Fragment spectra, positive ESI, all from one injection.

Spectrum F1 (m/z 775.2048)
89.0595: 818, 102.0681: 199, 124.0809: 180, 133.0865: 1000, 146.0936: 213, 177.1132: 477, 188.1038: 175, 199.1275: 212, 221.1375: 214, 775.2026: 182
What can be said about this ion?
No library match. No formula scored well. Low-mass fragments fit 133.0865 C6H13O3+, 89.0595 C4H9O2+. Commonly read as 133.0865 (polyethylene glycol unit), 89.0595 (polyethylene glycol unit), though other structures fit. It comes off at 252 s.

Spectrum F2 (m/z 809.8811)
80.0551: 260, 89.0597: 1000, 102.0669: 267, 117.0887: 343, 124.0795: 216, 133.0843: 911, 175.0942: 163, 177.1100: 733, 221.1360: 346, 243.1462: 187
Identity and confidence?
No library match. No formula scored well. Low-mass fragments fit 89.0597 C4H9O2+. Commonly read as 89.0597 (polyethylene glycol unit), though other structures fit. It comes off at 263 s.

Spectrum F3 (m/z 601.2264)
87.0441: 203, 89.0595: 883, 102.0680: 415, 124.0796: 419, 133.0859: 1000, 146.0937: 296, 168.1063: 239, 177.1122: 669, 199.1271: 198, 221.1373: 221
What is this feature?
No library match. No formula scored well. Low-mass fragments fit 89.0595 C4H9O2+, 87.0441 C4H7O2+. Commonly read as 89.0595 (polyethylene glycol unit), though other structures fit. It comes off at 264 s.

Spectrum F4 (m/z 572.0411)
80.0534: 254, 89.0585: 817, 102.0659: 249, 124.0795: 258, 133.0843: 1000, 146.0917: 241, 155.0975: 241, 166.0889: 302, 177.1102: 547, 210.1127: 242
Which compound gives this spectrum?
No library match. No formula scored well. Low-mass fragments fit 146.0917 C5H12N3O2+, 102.0659 C3H8N3O+. It comes off at 261 s.

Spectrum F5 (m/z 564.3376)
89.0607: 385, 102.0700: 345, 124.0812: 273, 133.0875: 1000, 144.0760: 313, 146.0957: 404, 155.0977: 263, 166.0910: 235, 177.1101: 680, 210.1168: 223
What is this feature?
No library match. No formula scored well. Low-mass fragments fit 146.0957 C10H12N+, 144.0760 C5H10N3O2+, 89.0607 C4H9O2+. Commonly read as 89.0607 (polyethylene glycol unit), though other structures fit. It comes off at 239 s.

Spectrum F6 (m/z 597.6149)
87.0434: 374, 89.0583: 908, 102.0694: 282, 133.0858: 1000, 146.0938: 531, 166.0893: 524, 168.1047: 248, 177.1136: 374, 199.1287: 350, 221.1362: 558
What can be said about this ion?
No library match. No formula scored well. Low-mass fragments fit 87.0434 C4H7O2+. It comes off at 242 s.

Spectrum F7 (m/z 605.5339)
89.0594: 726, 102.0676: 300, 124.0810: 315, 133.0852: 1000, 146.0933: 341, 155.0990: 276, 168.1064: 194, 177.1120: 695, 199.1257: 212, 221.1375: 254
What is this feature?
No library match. Candidate ion formulas, none certain: C35H73O7+, score 0.16. Low-mass fragments fit 89.0594 C4H9O2+. Commonly read as 89.0594 (polyethylene glycol unit), though other structures fit. It comes off at 259 s.

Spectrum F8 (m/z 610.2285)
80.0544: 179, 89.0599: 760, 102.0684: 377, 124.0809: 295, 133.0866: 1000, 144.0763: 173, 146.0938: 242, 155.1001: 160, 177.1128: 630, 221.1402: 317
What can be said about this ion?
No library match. No formula scored well. Low-mass fragments fit 144.0763 C5H10N3O2+, 133.0866 C6H13O3+, 89.0599 C4H9O2+. Commonly read as 133.0866 (polyethylene glycol unit), 89.0599 (polyethylene glycol unit), though other structures fit. It comes off at 265 s.

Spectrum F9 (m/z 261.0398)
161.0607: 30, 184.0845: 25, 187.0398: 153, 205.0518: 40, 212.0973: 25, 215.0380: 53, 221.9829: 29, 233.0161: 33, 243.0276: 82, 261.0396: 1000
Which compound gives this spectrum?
Ion C13H9O6+, likely [M+H]+ of C13H8O6; structure open. It comes off at 198 s.

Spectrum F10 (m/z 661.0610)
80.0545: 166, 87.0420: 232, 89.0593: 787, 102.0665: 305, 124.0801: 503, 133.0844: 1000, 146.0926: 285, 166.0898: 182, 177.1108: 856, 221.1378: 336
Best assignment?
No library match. No formula scored well. Low-mass fragments fit 89.0593 C4H9O2+. Commonly read as 89.0593 (polyethylene glycol unit), though other structures fit. It comes off at 263 s.

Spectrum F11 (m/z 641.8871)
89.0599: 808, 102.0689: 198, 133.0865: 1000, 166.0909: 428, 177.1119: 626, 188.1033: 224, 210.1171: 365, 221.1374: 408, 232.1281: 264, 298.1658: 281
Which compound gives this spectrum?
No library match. No formula scored well. Low-mass fragments fit 133.0865 C6H13O3+, 89.0599 C4H9O2+. Commonly read as 133.0865 (polyethylene glycol unit), 89.0599 (polyethylene glycol unit), though other structures fit. It comes off at 244 s.

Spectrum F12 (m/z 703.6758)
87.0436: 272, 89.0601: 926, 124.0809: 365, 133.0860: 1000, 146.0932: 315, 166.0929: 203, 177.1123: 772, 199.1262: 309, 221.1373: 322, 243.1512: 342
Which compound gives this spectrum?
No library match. No formula scored well. Low-mass fragments fit 89.0601 C4H9O2+, 87.0436 C4H7O2+. Commonly read as 89.0601 (polyethylene glycol unit), though other structures fit. It comes off at 249 s.

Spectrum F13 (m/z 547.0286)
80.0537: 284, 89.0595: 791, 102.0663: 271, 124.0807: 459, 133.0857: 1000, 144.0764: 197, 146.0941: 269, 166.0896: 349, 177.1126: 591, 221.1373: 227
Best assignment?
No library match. No formula scored well. Low-mass fragments fit 144.0764 C5H10N3O2+, 89.0595 C4H9O2+. Commonly read as 89.0595 (polyethylene glycol unit), though other structures fit. It comes off at 259 s.

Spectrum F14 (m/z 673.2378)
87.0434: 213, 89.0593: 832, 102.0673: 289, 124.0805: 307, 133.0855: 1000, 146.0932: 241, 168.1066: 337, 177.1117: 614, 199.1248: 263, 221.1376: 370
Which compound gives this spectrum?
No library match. No formula scored well. Low-mass fragments fit 89.0593 C4H9O2+, 87.0434 C4H7O2+. Commonly read as 89.0593 (polyethylene glycol unit), though other structures fit. It comes off at 263 s.

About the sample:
Organism: Homo sapiens
Mass spectrometer: impact
Run details: material: feces; clinical group: healthy; extract: ethanol-water (9:1); time: day 24; method: C18 reverse phase, ESI positive, Maxis Impact HD
Title: Malawi Legume Study
Repository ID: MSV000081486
